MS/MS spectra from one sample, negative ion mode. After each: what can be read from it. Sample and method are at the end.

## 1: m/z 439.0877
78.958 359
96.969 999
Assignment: Ion formula probably C12H24O15P-. RT = 0.5 min Energy setting: 40.
Peak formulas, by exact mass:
78.958 O3P-
96.969 H2O4P-

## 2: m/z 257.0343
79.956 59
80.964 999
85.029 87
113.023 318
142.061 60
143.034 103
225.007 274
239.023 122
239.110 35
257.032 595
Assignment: Candidate ion formulas, none certain: C8H9N4O4S- 0.74; C7H13O8S- 0.10. Top candidate: [M-H]- of C8H10N4O4S. If C8H9N4O4S-: peaks explained: 239.023 C8H7N4O3S-, 225.007 C7H5N4O3S-, 142.061 C5H8N3O2-, 113.023 C5H5O3-, 85.029 C4H5O2-, 80.964 HO3S-. Mass differences fit H2O to 239.023, CH4O to 225.007. RT = 0.5 min Energy setting: 40.

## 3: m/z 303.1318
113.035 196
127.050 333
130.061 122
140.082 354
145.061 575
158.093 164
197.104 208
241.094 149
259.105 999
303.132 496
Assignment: Ion formula probably C11H19N4O6-. RT = 0.5 min Energy setting: 40.
Peak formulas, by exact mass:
113.035 C4H5N2O2-
127.050 C5H7N2O2-
130.061 C4H8N3O2-
140.082 C6H10N3O-
145.061 C5H9N2O3-
158.093 C6H12N3O2-
303.132 precursor

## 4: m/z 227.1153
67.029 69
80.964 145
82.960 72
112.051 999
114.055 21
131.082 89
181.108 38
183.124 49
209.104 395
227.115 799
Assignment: Candidate ion formulas, none certain: C9H15N4O3- 0.87; C7H20N2O4P- 0.11. Top candidate: [M-H]- of C9H16N4O3. If C9H15N4O3-: fragment formulas: 209.104 C9H13N4O2-, 183.124 C8H15N4O-, 131.082 C5H11N2O2-, 112.051 C4H6N3O-, 67.029 C3H3N2-. Mass differences fit H2O to 209.104. RT = 0.5 min Energy setting: 40.

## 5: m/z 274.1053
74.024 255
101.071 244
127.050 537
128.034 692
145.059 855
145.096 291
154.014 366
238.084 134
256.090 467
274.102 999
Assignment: The ion is C10H16N3O6-. RT = 0.5 min Energy setting: 40.
Peak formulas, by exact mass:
74.024 C2H4NO2-
101.071 C4H9N2O-
127.050 C5H7N2O2-
128.034 C5H6NO3-
145.096 C6H13N2O2-
154.014 C6H4NO4-
256.090 C10H14N3O5-
274.102 precursor

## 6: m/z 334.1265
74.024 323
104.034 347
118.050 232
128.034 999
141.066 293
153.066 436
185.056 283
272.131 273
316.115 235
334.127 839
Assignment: Mass differences fit H2O to 316.115. Low-mass fragments fit 128.034 C5H6NO3-, 118.050 C4H8NO3-, 104.034 C3H6NO3-, 74.024 C2H4NO2-. Commonly read as 74.024 (glycinate), though other structures fit. RT = 0.5 min Energy setting: 40.

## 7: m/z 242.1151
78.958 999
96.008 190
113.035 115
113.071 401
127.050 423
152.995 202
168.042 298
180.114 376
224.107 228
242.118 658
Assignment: Mass differences fit C5H7NO3 to 113.071. Low-mass fragments fit 113.071 C5H9N2O-, 96.008 C4H2NO2-. The spectrum may be mixed. RT = 0.5 min Energy setting: 40.

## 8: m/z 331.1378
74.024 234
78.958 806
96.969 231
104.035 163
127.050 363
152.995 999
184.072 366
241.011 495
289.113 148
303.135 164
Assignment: Low-mass fragments fit 104.035 C3H6NO3-, 74.024 C2H4NO2-. Commonly read as 74.024 (glycinate), though other structures fit. RT = 0.5 min Energy setting: 40.

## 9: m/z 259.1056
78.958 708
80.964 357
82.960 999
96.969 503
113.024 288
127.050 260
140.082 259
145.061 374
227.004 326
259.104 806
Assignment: The ion is C9H15N4O5-. This ion alone may not settle the call. RT = 0.5 min Energy setting: 40.

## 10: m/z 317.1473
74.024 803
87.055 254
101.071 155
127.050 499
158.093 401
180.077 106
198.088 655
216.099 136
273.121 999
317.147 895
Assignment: Candidate ion formulas, none certain: C10H26N2O7P- 0.14. Low-mass fragments fit 101.071 C4H9N2O-, 87.055 C3H7N2O-, 74.024 C2H4NO2-. Commonly read as 74.024 (glycinate), though other structures fit. RT = 0.5 min Energy setting: 40.

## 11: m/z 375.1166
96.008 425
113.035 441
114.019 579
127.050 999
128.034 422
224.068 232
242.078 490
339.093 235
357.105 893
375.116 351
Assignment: [M-H]- of C13H20N4O9; probably Asp-Glu-Asn, NC(=O)CC(NC(=O)C(CCC(=O)O)NC(=O)C(N)CC(=O)O)C(=O)O or a near isomer. RT = 0.5 min Energy setting: 40.
Peak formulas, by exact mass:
96.008 C4H2NO2-
113.035 C4H5N2O2-
114.019 C4H4NO3-
127.050 C5H7N2O2-
128.034 C5H6NO3-
339.093 C13H15N4O7-
375.116 precursor
Structure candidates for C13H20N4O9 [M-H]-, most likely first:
0.71 Asp-Glu-Asn, NC(=O)CC(NC(=O)C(CCC(=O)O)NC(=O)C(N)CC(=O)O)C(=O)O
0.29 none of these

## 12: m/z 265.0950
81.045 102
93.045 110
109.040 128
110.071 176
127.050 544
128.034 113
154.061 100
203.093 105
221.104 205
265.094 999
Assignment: [M-H]- of C11H14N4O4; probably O=C1CCC(C(=O)NC(Cc2cnc[nH]2)C(=O)O)N1 or a near isomer. Class: Carboxylic acids and derivatives. RT = 0.5 min Energy setting: 40.
Peak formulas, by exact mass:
81.045 C4H5N2-
93.045 C5H5N2-
109.040 C5H5N2O-
110.071 C5H8N3-
127.050 C5H7N2O2-
128.034 C5H6NO3-
154.061 C6H8N3O2-
203.093 C10H11N4O-
221.104 C10H13N4O2-
265.094 precursor
Structure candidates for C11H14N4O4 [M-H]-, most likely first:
0.71 O=C1CCC(C(=O)NC(Cc2cnc[nH]2)C(=O)O)N1
0.29 none of these

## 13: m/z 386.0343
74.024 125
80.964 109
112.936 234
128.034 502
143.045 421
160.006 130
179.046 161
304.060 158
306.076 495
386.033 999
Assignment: Candidate ion formulas, none certain: C10H18N3O7P2S- 0.35. Mass differences fit SO3 to 306.076. Low-mass fragments fit 128.034 C5H6NO3-, 74.024 C2H4NO2-. Commonly read as 74.024 (glycinate), though other structures fit. RT = 0.5 min Energy setting: 40.

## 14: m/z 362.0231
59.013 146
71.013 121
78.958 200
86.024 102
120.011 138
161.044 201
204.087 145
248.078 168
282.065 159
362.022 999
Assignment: Mass differences fit SO3 to 282.065. Low-mass fragments fit 86.024 C3H4NO2-, 71.013 C3H3O2-, 59.013 C2H3O2-. RT = 0.5 min Energy setting: 40.

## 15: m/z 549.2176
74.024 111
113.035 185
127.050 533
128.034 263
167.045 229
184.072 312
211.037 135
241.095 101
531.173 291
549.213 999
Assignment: [2M-H]- of C10H17N3O6; probably gamma-Glutamylglutamine, NC(=O)CCC(NC(=O)CCC(N)C(=O)O)C(=O)O or a near isomer. This ion alone may not settle the call. RT = 0.5 min Energy setting: 40.
Peak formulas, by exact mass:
74.024 C2H4NO2-
113.035 C4H5N2O2-
127.050 C5H7N2O2-
128.034 C5H6NO3-
167.045 C7H7N2O3-
184.072 C7H10N3O3-
549.213 precursor

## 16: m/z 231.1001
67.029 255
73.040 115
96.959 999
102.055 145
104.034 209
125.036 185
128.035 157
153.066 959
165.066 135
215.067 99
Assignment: The ion is C9H15N2O5-. Class: Carboxylic acids and derivatives. This scan alone may not settle the call. RT = 0.5 min Energy setting: 40.
Peak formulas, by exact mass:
67.029 C3H3N2-
73.040 C2H5N2O-
102.055 C4H8NO2-
104.034 C3H6NO3-
125.036 C5H5N2O2-
128.035 C5H6NO3-
153.066 C7H9N2O2-
165.066 C8H9N2O2-
215.067 C8H11N2O5-

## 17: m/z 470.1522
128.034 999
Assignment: Ion formula probably C17H28NO14-. RT = 0.6 min Energy setting: 40.
Peak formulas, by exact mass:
128.034 C5H6NO3-
Structure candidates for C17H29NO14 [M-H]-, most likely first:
0.26 NC(CCC(=O)OCC1OC(OC2C(CO)OC(O)C(O)C2O)C(O)C(O)C1O)C(=O)O
0.04 NC(CCC(=O)OCC1OC(OC2(CO)OC(CO)C(O)C2O)C(O)C(O)C1O)C(=O)O
0.70 none of these

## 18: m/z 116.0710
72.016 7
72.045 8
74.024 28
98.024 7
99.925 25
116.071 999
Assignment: Likely formula C5H11NO2 ([M-H]-, ion C5H10NO2-). RT = 0.6 min Energy setting: 40.

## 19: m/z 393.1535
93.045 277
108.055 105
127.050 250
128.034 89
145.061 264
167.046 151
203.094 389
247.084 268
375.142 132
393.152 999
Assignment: Candidate ion formulas, none certain: C14H26N4O7P- 0.67; C21H21N4O4- 0.09. Top candidate: [M-H]- of C14H27N4O7P. If C14H26N4O7P-: fragment formulas: 375.142 C14H24N4O6P-, 145.061 C5H9N2O3-, 128.034 C5H6NO3-, 127.050 C5H7N2O2-, 108.055 C5H6N3-, 93.045 C5H5N2-. Mass differences fit H2O to 375.142. RT = 0.6 min Energy setting: 40.

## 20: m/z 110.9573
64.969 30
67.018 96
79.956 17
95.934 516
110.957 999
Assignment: Likely inorganic or metal-containing ion. The spectrum may be mixed. RT = 0.6 min Energy setting: 40.

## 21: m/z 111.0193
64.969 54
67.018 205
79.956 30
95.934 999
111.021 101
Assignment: Likely inorganic or metal-containing ion. The spectrum may be mixed. RT = 0.6 min Energy setting: 40.

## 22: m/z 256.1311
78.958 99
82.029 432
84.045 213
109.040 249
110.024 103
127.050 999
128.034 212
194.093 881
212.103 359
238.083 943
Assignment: [M-H]- of C11H19N3O4; a weak lead is PyroGlu-Lys, NCCCCC(NC(=O)C1CCC(=O)N1)C(=O)O or something close to it. This scan alone may not settle the call. The spectrum may be mixed. RT = 0.6 min Energy setting: 40.
Peak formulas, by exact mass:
82.029 C4H4NO-
84.045 C4H6NO-
109.040 C5H5N2O-
110.024 C5H4NO2-
127.050 C5H7N2O2-
128.034 C5H6NO3-
212.103 C9H14N3O3-
Structure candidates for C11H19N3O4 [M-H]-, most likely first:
0.63 PyroGlu-Lys, NCCCCC(NC(=O)C1CCC(=O)N1)C(=O)O
0.37 none of these

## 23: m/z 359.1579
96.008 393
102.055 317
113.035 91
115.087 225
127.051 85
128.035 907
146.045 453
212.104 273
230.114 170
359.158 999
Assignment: Candidate ion formulas, none certain: C12H28N2O8P- 0.50; C19H23N2O5- 0.38. Mass differences fit C5H7NO3 to 230.114. Low-mass fragments fit 128.035 C5H6NO3-, 115.087 C5H11N2O-, 102.055 C4H8NO2-, 96.008 C4H2NO2-. RT = 0.6 min Energy setting: 40.

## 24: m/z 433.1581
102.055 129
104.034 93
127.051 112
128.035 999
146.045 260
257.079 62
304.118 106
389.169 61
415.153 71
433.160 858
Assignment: Candidate ion formulas, none certain: C14H30N2O11P- 0.08. Low-mass fragments fit 128.035 C5H6NO3-, 104.034 C3H6NO3-, 102.055 C4H8NO2-. RT = 0.6 min Energy setting: 40.

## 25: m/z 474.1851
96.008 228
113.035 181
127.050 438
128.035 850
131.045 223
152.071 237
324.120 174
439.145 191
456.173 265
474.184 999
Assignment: Candidate ion formulas, none certain: C23H28N3O8- 0.46. Mass differences fit H2O to 456.173, H2O + NH3 to 439.145. Low-mass fragments fit 128.035 C5H6NO3-, 96.008 C4H2NO2-. RT = 0.6 min Energy setting: 40.

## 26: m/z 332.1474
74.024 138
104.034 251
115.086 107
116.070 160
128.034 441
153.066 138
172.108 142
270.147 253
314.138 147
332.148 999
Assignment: Candidate ion formulas, none certain: C14H18N7O3- 0.15. Low-mass fragments fit 128.034 C5H6NO3-, 116.070 C5H10NO2-, 115.086 C5H11N2O-, 104.034 C3H6NO3-, 74.024 C2H4NO2-. Commonly read as 74.024 (glycinate), though other structures fit. RT = 0.6 min Energy setting: 40.

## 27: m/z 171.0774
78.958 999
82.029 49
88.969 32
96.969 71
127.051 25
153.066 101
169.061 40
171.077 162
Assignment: The ion is C7H11N2O3-. This ion alone may not settle the call. Some main peaks are unassigned, so the spectrum may be mixed. The spectrum may be mixed. RT = 0.6 min Energy setting: 40.

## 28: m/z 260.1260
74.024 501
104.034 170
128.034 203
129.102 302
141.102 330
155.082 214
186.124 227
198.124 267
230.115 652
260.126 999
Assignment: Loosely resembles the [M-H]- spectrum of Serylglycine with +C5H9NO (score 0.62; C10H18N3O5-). Candidate ion formulas, none certain: C10H18N3O5- 0.75. Top candidate: [M-H]- of C10H19N3O5. If C10H18N3O5-: peaks explained: 230.115 C9H16N3O4-, 198.124 C9H16N3O2-, 186.124 C8H16N3O2-, 155.082 C7H11N2O2-, 141.102 C7H13N2O-, 129.102 C6H13N2O-, 128.034 C5H6NO3-, 104.034 C3H6NO3-, 74.024 C2H4NO2-. Mass differences fit CH2O to 230.115, C2H2O3 to 186.124. RT = 0.6 min Energy setting: 40.

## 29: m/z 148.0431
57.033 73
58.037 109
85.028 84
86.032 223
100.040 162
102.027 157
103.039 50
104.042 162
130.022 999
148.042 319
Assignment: Mass differences fit CH4S to 100.040. Low-mass fragments fit 100.040 C4H6NO2-, 57.033 C3H5O-. RT = 0.6 min Energy setting: 40.

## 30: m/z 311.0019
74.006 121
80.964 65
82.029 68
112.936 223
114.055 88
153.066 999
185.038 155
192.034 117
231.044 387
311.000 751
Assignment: Mass differences fit SO3 to 231.044. Low-mass fragments fit 82.029 C4H4NO-. RT = 0.6 min Energy setting: 40.
